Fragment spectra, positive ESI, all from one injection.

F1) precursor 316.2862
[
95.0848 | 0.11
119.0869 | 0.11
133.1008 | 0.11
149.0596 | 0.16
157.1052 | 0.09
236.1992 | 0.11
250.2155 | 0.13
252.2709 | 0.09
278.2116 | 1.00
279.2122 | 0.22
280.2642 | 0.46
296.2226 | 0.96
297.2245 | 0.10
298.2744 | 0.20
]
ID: Neutral losses: H2O to 298.2744, 2 H2O to 280.2642. RT = 299 s

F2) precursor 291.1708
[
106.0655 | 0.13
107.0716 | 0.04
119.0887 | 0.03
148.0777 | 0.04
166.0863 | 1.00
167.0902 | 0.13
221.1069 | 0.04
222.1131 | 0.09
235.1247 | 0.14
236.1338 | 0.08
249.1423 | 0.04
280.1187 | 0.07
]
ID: Formula candidates: C16H23N2O3+, score 0.64. The first would be C16H22N2O3 as [M+H]+. Assuming C16H23N2O3+: main product ions: 222.1131 C12H16NO3+, 221.1069 C15H13N2+, 166.0863 C9H12NO2+, 106.0655 C7H8N+. RT = 308 s

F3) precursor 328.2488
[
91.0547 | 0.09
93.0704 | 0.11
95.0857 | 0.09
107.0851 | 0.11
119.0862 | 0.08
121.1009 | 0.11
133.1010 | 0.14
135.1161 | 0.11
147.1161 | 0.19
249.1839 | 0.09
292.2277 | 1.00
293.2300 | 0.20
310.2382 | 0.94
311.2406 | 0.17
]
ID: A weak lead: NAE 16:2;O2, C18H33NO4, [M+H]+. (p = 0.64). RT = 315 s.
Peaks: m/z 310.2382 C18H32NO3+ (H2O lost) | m/z 292.2277 C18H30NO2+ (2 H2O lost) | m/z 147.1161 C11H15+ | m/z 135.1161 C10H15+ | m/z 133.1010 C10H13+ | m/z 121.1009 C9H13+ | m/z 119.0862 C9H11+ | m/z 107.0851 C8H11+ | m/z 95.0857 C7H11+ | m/z 93.0704 C7H9+ | m/z 91.0547 C7H7+

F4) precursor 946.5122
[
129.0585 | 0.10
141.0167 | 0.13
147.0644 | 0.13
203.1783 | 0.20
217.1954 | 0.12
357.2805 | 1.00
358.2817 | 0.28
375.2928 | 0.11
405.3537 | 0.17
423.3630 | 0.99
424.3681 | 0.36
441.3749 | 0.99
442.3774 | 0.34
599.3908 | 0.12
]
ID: No confident match or formula. RT = 322 s

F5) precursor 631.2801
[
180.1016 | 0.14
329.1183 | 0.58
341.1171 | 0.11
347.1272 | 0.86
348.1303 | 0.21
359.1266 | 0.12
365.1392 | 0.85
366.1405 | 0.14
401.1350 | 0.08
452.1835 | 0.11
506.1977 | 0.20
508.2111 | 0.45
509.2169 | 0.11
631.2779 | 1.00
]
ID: Formula candidates: C31H43N4O8S+, score 0.08. RT = 328 s

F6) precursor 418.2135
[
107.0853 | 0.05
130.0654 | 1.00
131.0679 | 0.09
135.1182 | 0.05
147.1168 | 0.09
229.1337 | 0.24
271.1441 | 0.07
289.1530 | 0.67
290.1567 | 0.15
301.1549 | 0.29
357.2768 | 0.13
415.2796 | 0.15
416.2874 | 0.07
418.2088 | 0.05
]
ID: Low-mass fragments fit 147.1168 C11H15+, 130.0654 C9H8N+, 107.0853 C8H11+. Often a marker: 130.0654 (indole methylene); isomers are possible. RT = 332 s

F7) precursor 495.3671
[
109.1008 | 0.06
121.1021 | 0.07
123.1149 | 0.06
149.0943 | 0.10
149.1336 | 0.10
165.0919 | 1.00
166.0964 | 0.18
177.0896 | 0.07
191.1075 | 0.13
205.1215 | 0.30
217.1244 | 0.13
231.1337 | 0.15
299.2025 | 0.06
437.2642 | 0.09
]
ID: Tentative composition C29H51O6+. This scan alone may not settle the call. (p = 0.71). RT = 361 s.
Peaks: m/z 191.1075 C12H15O2+ | m/z 165.0919 C10H13O2+ | m/z 149.1336 C11H17+ | m/z 121.1021 C9H13+ | m/z 109.1008 C8H13+

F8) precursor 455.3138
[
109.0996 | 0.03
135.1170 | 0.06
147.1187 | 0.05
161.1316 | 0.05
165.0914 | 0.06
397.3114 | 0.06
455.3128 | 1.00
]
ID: Tentative composition C27H44NaO4+. (p = 0.72). RT = 395 s.
Structure candidates for C27H44O4 [M+Na]+, most likely first: 16% C=CCC1C(O)C2C3CCC(C(C)CCC(=O)O)C3(C)CCC2C2(C)CCC(O)CC12 | 10% 3alpha,7beta-dihydroxy-5beta-cholest-24-en-26-oic acid, CC(=CCCC(C)C1CCC2C3C(O)CC4CC(O)CCC4(C)C3CCC12C)C(=O)O | 9% 3alpha,7alpha-Dihydroxy-5beta-cholest-23-en-26-oic acid, CC(C=CCC(C)C1CCC2C3C(O)CC4CC(O)CCC4(C)C3CCC12C)C(=O)O | 65% other
Peaks: m/z 455.3128 C27H44NaO4+ (precursor) | m/z 397.3114 C27H41O2+ (H3NaO2 lost) | m/z 165.0914 C10H13O2+ | m/z 135.1170 C10H15+

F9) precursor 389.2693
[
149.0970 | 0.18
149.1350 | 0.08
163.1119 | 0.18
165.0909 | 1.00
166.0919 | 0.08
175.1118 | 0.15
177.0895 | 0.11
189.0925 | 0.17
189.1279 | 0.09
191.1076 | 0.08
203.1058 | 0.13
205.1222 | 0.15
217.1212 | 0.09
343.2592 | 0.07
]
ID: Likely formula C24H36O4 ([M+H]+, ion C24H37O4+). (p = 0.87). RT = 403 s.
Structure candidates for C24H36O4 [M+H]+, most likely first: 15% CC(=CCCC(C)CCCC1(C)CCc2c(C)c(O)c(C)c(C)c2O1)C(=O)O (in silico) | 9% CCCCCCCC=CC1(C)CCc2c(C)c(OCC(=O)O)c(C)c(C)c2O1 | 76% other
Peaks: m/z 205.1222 C13H17O2+ | m/z 191.1076 C12H15O2+ | m/z 189.1279 C13H17O+ | m/z 175.1118 C12H15O+ | m/z 165.0909 C10H13O2+ | m/z 163.1119 C11H15O+ | m/z 149.0970 C10H13O+

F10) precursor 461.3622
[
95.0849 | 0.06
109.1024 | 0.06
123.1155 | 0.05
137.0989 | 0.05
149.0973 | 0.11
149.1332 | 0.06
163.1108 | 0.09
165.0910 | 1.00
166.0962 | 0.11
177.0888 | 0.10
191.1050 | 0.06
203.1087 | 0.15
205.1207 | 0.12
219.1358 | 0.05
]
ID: Ion formula C29H49O4+; adduct and structure open. This scan alone may not settle the call. (p = 0.97). RT = 442 s.
Peaks: m/z 165.0910 C10H13O2+ | m/z 149.1332 C11H17+ | m/z 95.0849 C7H11+

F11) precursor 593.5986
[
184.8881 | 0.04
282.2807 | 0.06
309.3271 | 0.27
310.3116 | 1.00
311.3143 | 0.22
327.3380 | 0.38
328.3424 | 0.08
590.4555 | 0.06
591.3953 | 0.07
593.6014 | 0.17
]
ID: [M+H]+ of C38H76N2O2; probably CCCCCCCCCCCCCCCCCC(=O)NCCNC(=O)CCCCCCCCCCCCCCCCC or a near isomer. (p = 0.75). RT = 625 s.
Structure candidates for C38H76N2O2 [M+H]+, most likely first: 75% CCCCCCCCCCCCCCCCCC(=O)NCCNC(=O)CCCCCCCCCCCCCCCCC | 25% other
Peaks: m/z 593.6014 C38H77N2O2+ (precursor) | m/z 327.3380 C20H43N2O+ | m/z 310.3116 C20H40NO+ | m/z 309.3271 C20H41N2+

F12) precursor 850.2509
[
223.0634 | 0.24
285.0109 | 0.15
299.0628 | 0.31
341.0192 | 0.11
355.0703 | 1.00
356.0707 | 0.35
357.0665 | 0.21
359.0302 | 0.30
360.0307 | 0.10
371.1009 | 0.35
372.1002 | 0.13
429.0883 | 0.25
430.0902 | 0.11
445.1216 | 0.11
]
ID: Likely siloxane background ion. (p = 0.95). RT = 626 s

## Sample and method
Source: Acinonyx jubatus
Mass spectrometer: maXis
Sample: extract: 50% methanol; method: C18 UHPLC, maXis Q-TOF, positive mode; treatment: diet transition phase 2; material: feces
Title: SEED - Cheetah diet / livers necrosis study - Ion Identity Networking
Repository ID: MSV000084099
